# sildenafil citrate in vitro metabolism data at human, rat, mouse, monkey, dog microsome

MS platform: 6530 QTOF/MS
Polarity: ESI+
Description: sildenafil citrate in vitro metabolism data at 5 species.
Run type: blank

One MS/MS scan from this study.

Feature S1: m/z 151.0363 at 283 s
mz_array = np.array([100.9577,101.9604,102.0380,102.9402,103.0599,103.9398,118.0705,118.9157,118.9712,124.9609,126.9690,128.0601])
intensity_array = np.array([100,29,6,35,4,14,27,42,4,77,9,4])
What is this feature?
Reads as inorganic or metal-containing ion. This scan alone may not settle the call.
